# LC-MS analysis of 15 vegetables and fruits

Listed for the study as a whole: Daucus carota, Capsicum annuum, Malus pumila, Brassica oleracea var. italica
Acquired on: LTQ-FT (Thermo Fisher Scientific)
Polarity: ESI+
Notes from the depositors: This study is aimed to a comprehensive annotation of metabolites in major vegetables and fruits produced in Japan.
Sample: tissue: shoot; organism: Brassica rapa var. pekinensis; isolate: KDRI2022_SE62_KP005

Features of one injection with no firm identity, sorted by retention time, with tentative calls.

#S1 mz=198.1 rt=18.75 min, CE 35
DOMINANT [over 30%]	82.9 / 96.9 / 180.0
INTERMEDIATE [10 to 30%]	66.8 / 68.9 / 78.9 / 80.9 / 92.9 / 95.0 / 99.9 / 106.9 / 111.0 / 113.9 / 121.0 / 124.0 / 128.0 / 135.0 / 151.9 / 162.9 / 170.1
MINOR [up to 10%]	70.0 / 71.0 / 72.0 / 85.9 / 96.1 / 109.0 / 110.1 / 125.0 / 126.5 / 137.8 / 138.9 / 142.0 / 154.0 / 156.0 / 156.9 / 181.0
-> Ion formula probably C6H16NO6+. This spectrum alone may not be enough to confirm it.

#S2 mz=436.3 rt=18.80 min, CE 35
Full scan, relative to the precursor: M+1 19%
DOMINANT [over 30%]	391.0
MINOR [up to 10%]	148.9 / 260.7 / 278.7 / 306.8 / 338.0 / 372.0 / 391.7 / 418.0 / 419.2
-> Ion formula probably C26H46NO4+. This spectrum alone may not be enough to confirm it.

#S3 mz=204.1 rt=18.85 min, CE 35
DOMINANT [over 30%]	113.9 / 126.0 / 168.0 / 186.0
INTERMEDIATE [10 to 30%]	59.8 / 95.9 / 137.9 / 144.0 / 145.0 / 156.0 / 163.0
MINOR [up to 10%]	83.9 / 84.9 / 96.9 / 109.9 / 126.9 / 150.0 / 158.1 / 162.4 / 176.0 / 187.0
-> Ion formula probably C8H14NO5+. This spectrum alone may not be enough to confirm it.

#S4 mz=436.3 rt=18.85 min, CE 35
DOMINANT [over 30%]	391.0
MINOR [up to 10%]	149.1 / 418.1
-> Ion formula probably C26H46NO4+. This spectrum alone may not be enough to confirm it.

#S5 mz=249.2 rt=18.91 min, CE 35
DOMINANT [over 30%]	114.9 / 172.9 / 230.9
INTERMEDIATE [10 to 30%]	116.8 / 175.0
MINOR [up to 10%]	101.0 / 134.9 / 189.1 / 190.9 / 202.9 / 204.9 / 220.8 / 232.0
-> Ion formula probably C13H29O4+. This spectrum alone may not be enough to confirm it.

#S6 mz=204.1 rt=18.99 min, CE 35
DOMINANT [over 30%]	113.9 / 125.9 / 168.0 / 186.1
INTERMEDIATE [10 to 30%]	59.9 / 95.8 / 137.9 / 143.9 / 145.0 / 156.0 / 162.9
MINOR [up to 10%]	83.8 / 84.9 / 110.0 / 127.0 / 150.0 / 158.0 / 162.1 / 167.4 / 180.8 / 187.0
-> Ion formula probably C8H14NO5+. This spectrum alone may not be enough to confirm it.

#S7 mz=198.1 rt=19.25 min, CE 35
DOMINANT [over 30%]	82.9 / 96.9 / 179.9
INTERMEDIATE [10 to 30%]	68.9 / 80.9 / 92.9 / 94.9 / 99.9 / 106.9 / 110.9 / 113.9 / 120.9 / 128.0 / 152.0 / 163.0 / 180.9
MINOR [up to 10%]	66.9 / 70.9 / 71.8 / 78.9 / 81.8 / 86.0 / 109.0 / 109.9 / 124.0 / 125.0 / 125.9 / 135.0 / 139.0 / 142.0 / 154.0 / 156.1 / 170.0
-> Ion formula probably C6H16NO6+. This spectrum alone may not be enough to confirm it.

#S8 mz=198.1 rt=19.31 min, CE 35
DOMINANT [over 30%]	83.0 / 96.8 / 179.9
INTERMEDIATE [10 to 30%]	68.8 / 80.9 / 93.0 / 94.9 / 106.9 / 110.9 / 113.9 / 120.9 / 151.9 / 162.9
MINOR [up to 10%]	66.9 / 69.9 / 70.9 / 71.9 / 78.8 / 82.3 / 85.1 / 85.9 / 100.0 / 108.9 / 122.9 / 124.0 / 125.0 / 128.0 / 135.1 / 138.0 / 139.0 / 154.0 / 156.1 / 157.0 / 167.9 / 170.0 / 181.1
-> Ion formula probably C6H16NO6+. This spectrum alone may not be enough to confirm it. The spectrum may be mixed.

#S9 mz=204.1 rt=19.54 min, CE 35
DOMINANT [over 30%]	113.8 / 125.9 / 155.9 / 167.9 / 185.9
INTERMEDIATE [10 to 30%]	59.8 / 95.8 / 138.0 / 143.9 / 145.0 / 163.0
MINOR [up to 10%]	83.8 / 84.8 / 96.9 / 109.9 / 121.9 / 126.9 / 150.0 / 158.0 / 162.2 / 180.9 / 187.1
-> Ion formula probably C8H14NO5+. This spectrum alone may not be enough to confirm it.

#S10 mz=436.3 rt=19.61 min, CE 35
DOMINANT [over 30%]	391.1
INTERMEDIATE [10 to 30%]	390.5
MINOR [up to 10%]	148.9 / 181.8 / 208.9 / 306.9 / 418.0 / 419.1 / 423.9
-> Ion formula probably C26H46NO4+. This spectrum alone may not be enough to confirm it.

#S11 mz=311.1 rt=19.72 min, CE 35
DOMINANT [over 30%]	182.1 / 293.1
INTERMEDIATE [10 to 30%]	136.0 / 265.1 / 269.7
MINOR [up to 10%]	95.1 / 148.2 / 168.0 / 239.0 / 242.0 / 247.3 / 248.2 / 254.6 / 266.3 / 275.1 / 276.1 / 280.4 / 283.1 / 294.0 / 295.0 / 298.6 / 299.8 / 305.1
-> [M+H]+ of C14H18N2O6; a weak lead is Glutamyltyrosine, NC(CCC(=O)NC(Cc1ccc(O)cc1)C(=O)O)C(=O)O or something close to it. This spectrum alone may not be enough to confirm it. Confidence 0.60.
Ranked candidates for C14H18N2O6 [M+H]+: Glutamyltyrosine, NC(CCC(=O)NC(Cc1ccc(O)cc1)C(=O)O)C(=O)O: 32%; alpha-Glutamyl-Tyrosine, NC(CCC(=O)O)C(=O)NC(Cc1ccc(O)cc1)C(=O)O: 4%; not listed: 64%

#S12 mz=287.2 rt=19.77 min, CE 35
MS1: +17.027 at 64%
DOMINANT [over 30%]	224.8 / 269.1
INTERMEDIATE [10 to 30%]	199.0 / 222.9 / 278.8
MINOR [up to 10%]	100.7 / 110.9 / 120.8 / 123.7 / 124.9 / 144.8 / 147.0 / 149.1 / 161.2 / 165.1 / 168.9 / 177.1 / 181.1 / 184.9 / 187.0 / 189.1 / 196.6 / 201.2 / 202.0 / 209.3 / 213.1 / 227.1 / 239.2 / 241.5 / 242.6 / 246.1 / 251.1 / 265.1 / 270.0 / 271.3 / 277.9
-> Ion formula probably C16H31O4+. This spectrum alone may not be enough to confirm it.

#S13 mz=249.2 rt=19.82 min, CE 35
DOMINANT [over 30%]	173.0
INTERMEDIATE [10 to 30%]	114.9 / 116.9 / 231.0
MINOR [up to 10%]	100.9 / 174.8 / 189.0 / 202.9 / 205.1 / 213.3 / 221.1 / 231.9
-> Ion formula probably C13H29O4+. This spectrum alone may not be enough to confirm it.

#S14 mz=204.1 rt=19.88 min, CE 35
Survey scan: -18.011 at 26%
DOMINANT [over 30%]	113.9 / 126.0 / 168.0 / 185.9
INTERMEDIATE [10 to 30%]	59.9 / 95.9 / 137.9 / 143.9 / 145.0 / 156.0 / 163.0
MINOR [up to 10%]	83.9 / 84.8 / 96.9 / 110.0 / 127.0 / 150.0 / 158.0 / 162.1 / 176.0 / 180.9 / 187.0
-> Ion formula probably C8H14NO5+. This spectrum alone may not be enough to confirm it.

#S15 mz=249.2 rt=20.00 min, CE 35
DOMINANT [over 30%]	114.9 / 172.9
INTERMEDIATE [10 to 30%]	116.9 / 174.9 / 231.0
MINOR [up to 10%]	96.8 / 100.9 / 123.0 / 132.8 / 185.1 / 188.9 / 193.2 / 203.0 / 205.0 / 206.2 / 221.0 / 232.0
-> Ion formula probably C13H29O4+. This spectrum alone may not be enough to confirm it.
